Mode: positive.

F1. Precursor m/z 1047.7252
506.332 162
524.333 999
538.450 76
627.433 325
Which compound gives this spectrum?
Composition C52H109N2O14P2+; not identified further. This scan alone may not settle the call. Much of the strong signal is not assigned to this ion. Observed at 24.2 min.

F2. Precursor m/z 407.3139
95.085 81 C7H11+
105.069 50 C8H9+
109.101 62 C8H13+
119.085 77 C9H11+
121.100 200 C9H13+
131.085 49 C10H11+
133.100 87 C10H13+
135.116 121 C10H15+
147.116 58 C11H15+
149.131 57 C11H17+
161.131 46 C12H17+
163.147 55 C12H19+
175.147 49 C13H19+
177.163 69 C13H21+
185.131 49 C14H17+
189.162 79 C14H21+
191.178 73 C14H23+
203.178 213 C15H23+
205.193 99 C15H25+
215.178 47 C16H23+ (loss of C9H20O4)
217.194 160 C16H25+ (loss of C9H18O4)
231.209 66 C17H27+ (loss of C8H16O4)
287.271 53 C21H35+ (loss of C4H8O4)
297.256 217 C22H33+ (loss of C3H10O4)
315.266 999 C22H35O+ (loss of C3H8O3)
333.276 225 C22H37O2+ (loss of C3H6O2)
389.302 92 C25H41O3+ (loss of H2O)
407.313 940 precursor
What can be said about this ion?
Ion C25H43O4+, likely [M+H]+ of C25H42O4; structure open. (p = 0.98). Observed at 24.3 min.

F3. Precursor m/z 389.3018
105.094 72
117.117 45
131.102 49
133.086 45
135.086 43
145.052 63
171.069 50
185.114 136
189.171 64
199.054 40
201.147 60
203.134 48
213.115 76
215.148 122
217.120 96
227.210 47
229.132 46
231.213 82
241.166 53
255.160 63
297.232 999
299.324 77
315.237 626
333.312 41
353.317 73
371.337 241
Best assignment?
Composition C25H41O3+; not identified further. This scan alone may not settle the call. Much of the strong signal is not assigned to this ion. Observed at 24.4 min.

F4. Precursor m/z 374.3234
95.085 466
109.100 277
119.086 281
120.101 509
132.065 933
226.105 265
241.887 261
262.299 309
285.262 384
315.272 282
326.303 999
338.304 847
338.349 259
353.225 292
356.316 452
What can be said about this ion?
Composition C21H44NO4+; not identified further. Observed at 24.4 min.

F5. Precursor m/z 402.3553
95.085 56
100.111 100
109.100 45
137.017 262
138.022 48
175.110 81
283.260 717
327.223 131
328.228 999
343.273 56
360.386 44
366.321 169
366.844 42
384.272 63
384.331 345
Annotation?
Low-mass fragments fit 100.111 C6H14N+, 95.085 C7H11+. Formula: undetermined. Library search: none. Observed at 24.5 min.

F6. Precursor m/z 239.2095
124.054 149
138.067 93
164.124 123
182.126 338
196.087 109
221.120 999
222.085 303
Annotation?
Composition C14H27N2O+; not identified further. This scan alone may not settle the call. Much of the strong signal is not assigned to this ion. Observed at 24.6 min.

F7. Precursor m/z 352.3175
91.925 11
95.085 42 C7H11+
97.101 21 C7H13+
109.100 24 C8H13+
116.967 44
121.088 19 C8H11N+•
121.101 31 C9H13+
123.116 31 C9H15+
131.026 10
132.100 11 C6H14NO2+
135.116 23 C10H15+
137.132 16 C10H17+
144.151 11
149.132 16
168.797 11
192.896 13
207.208 16
250.992 14
267.335 10
273.256 66 C20H33+ (loss of C2H9NO2)
280.792 13
291.266 73 C20H35O+ (loss of C2H7NO)
334.308 136 C22H40NO+ (loss of H2O)
335.291 124 C22H39O2+ (loss of NH3)
352.318 999 precursor
Best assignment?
Tentatively the lipid NAE 20:2 (C22H41NO2, [M+H]+). (p = 0.65). Observed at 24.6 min.

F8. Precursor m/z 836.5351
112.075 999 C6H10NO+
113.078 43
172.095 228 C8H14NO3+
184.072 529 C5H15NO4P+
207.997 61
Which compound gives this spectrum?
Ion C46H79NO10P+, likely [M+H]+ of C46H78NO10P; structure open. (p = 0.71). Observed at 24.7 min.

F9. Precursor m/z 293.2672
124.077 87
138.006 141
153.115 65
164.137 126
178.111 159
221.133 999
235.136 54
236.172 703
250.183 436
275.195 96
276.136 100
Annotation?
Composition C17H33N4+; not identified further. This scan alone may not settle the call. Much of the strong signal is not assigned to this ion. Observed at 24.7 min.

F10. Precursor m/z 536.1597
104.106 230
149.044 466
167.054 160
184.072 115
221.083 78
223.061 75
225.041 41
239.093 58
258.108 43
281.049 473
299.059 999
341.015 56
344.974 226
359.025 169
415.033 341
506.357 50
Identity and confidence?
Low-mass fragments fit 149.044 C5H9O5+, 104.106 C5H14NO+. Possible markers: 104.106 (choline). Formula: undetermined. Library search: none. Observed at 24.8 min.

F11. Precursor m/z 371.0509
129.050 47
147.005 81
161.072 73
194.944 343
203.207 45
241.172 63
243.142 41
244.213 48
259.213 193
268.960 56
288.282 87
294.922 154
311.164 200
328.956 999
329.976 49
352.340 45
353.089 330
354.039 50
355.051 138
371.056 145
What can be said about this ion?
Likely metal adduct ion. This scan alone may not settle the call. (p = 0.76). Observed at 25.0 min.

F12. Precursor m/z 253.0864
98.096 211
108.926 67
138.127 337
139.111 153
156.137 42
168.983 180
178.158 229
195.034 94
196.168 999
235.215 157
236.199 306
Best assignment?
Low-mass fragments fit 139.111 C9H15O+, 98.096 C6H12N+. Formula: undetermined. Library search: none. Observed at 25.1 min.

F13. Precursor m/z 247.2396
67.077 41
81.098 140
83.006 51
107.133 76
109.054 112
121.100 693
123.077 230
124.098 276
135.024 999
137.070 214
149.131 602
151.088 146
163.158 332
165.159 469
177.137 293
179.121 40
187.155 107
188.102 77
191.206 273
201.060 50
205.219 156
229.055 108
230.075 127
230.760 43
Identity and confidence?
Composition C18H31+; not identified further. This scan alone may not settle the call. Much of the strong signal is not assigned to this ion. Observed at 25.3 min.

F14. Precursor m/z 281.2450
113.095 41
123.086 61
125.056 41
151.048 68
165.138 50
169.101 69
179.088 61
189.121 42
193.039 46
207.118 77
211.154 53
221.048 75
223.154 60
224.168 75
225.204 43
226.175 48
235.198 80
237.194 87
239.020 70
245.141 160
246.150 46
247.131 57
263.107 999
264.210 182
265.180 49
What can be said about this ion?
Composition C18H33O2+; not identified further. This scan alone may not settle the call. Much of the strong signal is not assigned to this ion. Observed at 25.5 min.

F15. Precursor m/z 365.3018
93.069 26 C7H9+
95.085 172 C7H11+
97.101 74 C7H13+
107.085 34 C8H11+
109.100 143 C8H13+
111.116 38 C8H15+
119.085 23 C9H11+
121.100 76 C9H13+
123.116 92 C9H15+
125.095 14 C8H13O+
133.100 32 C10H13+
135.116 65 C10H15+
137.131 53 C10H17+
147.116 29 C11H15+
149.131 34 C11H17+
151.147 22 C11H19+
161.131 30 C12H17+
163.147 22 C12H19+
175.147 31 C13H19+ (loss of C10H22O3)
177.162 25 C13H21+ (loss of C10H20O3)
189.162 19 C14H21+ (loss of C9H20O3)
191.178 20 C14H23+ (loss of C9H18O3)
221.188 16 C15H25O+ (loss of C8H16O2)
235.203 16 C16H27O+ (loss of C7H14O2)
273.256 56 C20H33+ (loss of C3H8O3)
291.266 230 C20H35O+ (loss of C3H6O2)
323.241 42
365.302 999 precursor
Annotation?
Tentatively the lipid MG 20:2 (C23H42O4, [M+H-H2O]+). (p = 0.83). Observed at 25.6 min.

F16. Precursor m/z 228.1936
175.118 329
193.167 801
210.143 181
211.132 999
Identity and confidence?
Composition C13H26NO2+; not identified further. This scan alone may not settle the call. Much of the strong signal is not assigned to this ion. Observed at 25.8 min.

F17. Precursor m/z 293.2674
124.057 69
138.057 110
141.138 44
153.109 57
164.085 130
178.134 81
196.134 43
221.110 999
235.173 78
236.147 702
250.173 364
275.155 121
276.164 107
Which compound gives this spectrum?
Composition C17H33N4+; not identified further. This scan alone may not settle the call. Much of the strong signal is not assigned to this ion. Observed at 25.9 min.

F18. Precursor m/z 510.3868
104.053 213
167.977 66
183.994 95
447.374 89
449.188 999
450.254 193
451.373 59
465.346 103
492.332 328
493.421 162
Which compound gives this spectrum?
Ion formula probably C26H57NO6P+. Much of the strong signal is not assigned to this ion. Observed at 25.9 min.

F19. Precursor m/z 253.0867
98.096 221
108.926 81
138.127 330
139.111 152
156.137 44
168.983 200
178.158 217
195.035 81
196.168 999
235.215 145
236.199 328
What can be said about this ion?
Low-mass fragments fit 139.111 C9H15O+. Formula: undetermined. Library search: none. Observed at 26.2 min.

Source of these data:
Sample origin: Mus musculus
This injection: strain: C57BL/6J; method: LC-MS/MS lipidomics, HSS T3 column, Velos Orbitrap, positive mode; material: lung
Project: Lipidomics reveals dramatic lipid compositional changes in the maturing postnatal lung
